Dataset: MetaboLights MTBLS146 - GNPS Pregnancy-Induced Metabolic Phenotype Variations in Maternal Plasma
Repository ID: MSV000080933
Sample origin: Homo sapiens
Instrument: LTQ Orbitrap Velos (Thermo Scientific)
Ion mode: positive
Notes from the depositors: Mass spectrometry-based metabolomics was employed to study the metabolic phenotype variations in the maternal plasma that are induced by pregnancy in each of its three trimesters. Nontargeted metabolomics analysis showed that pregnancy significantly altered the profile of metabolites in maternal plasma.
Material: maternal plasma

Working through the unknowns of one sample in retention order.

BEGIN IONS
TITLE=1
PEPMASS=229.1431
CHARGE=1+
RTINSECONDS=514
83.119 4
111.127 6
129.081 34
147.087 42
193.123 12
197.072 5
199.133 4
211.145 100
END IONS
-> Composition C12H21O4+; not identified further. This scan alone may not settle the call. Some main peaks are unassigned, so the spectrum may be mixed.

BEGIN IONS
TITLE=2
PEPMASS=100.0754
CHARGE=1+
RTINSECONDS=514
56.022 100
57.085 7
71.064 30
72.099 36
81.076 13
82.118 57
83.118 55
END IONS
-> Ion formula probably C5H10NO+. Some main peaks are unassigned, so the spectrum may be mixed.

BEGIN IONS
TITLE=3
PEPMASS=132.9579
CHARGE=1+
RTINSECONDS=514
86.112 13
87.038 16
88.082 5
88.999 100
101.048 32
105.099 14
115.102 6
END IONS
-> Likely inorganic or metal-containing ion. This scan alone may not settle the call.

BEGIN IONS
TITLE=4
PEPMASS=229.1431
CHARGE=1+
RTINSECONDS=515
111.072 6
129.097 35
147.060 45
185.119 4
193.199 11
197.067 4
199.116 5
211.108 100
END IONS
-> Composition C12H21O4+; not identified further. This scan alone may not settle the call. Some main peaks are unassigned, so the spectrum may be mixed.

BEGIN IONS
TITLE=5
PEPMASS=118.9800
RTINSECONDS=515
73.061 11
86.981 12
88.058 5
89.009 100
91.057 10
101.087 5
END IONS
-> Likely inorganic or metal-containing ion. This scan alone may not settle the call.

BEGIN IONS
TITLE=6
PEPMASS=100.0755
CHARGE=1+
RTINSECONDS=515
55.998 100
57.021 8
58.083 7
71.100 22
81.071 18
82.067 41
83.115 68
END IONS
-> Ion formula probably C5H10NO+. This scan alone may not settle the call. Some main peaks are unassigned, so the spectrum may be mixed.

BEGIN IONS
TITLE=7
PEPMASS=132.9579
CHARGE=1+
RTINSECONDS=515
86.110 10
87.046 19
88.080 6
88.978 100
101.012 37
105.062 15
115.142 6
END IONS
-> Likely inorganic or metal-containing ion. This scan alone may not settle the call.

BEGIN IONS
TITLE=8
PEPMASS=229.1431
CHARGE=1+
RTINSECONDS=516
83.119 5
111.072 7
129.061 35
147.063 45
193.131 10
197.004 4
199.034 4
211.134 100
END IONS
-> Ion formula probably C12H21O4+. This scan alone may not settle the call.
Fragment ions: 211.134: C12H19O3+ loss of H2O

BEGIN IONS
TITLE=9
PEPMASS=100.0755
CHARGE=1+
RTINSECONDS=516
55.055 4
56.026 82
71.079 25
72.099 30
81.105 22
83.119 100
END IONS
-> Composition C5H10NO+; not identified further. This scan alone may not settle the call. Some main peaks are unassigned, so the spectrum may be mixed.

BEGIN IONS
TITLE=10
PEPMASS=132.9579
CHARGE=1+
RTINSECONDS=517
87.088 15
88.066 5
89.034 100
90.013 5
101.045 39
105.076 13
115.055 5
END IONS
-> Likely inorganic or metal-containing ion. This scan alone may not settle the call.

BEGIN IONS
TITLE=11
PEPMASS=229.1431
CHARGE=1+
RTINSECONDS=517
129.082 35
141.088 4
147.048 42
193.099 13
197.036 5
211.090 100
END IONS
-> Ion formula probably C12H21O4+. This scan alone may not settle the call. Some main peaks are unassigned, so the spectrum may be mixed.

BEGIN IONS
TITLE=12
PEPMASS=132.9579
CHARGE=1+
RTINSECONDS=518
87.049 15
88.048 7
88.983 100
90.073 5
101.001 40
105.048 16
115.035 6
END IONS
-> Likely inorganic or metal-containing ion. This scan alone may not settle the call.

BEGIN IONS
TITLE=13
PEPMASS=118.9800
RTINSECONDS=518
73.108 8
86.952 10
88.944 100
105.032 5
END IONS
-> Likely inorganic or metal-containing ion.

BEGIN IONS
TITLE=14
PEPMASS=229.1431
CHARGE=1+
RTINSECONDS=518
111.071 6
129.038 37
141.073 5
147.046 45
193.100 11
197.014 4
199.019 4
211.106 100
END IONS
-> Ion formula probably C12H21O4+. This scan alone may not settle the call. Some main peaks are unassigned, so the spectrum may be mixed.

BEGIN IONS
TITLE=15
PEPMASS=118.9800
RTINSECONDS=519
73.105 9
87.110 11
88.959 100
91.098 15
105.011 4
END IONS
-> Likely inorganic or metal-containing ion. This scan alone may not settle the call.
